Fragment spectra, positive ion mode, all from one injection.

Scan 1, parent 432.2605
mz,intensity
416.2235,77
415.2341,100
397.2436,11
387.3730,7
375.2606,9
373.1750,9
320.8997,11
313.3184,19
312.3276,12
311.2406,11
Tentative composition C22H34N5O4+. Elutes at 10.9 min.

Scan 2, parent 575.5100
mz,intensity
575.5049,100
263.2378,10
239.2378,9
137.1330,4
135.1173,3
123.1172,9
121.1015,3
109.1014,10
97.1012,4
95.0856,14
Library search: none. Formula: undetermined. By mass alone: 137.1330 C10H17+, 135.1173 C10H15+, 123.1172 C9H15+, 121.1015 C9H13+, 109.1014 C8H13+, 97.1012 C7H13+, 95.0856 C7H11+. Elutes at 15.1 min.

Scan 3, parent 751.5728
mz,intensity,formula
692.5008,31,C38H72NNaO6P+ loss of C3H9N
568.5084,100,
528.5157,3,
146.9823,13,C2H5NaO4P+
Likely formula C41H81N2O6P ([M+Na]+, ion C41H81N2NaO6P+). Likely class: Sphingolipids. Elutes at 18.6 min.

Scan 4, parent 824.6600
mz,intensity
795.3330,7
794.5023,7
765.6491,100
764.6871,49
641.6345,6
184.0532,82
Tentative composition C45H92N3NaO6P+. This ion alone may not settle the call. Elutes at 22.3 min.

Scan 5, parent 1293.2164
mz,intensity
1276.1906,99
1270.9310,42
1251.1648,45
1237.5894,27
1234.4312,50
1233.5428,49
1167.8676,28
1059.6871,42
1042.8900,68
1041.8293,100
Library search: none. Formula: undetermined. Losses from the precursor: NH3 to 1276.1906. Elutes at 29.4 min.

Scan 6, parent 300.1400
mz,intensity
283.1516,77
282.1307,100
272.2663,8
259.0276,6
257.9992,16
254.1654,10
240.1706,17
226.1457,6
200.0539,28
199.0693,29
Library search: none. Formula: undetermined. Losses from the precursor: H2O to 282.1307. Elutes at 30.9 min.

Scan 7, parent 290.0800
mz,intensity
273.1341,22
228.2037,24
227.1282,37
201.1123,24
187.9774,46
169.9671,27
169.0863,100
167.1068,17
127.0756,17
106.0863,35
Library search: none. Formula: undetermined. By mass alone: 127.0756 C7H11O2+, 106.0863 C4H12NO2+. Elutes at 33.6 min.

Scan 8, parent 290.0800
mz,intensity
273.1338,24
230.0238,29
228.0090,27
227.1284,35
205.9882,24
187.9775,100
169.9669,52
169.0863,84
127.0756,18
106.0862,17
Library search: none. Formula candidates: C10H16N3O5S+ 0.11. By mass alone: 127.0756 C7H11O2+, 106.0862 C4H12NO2+. Elutes at 34.0 min.

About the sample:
Acquired on: LTQ Velos ETD
Sample: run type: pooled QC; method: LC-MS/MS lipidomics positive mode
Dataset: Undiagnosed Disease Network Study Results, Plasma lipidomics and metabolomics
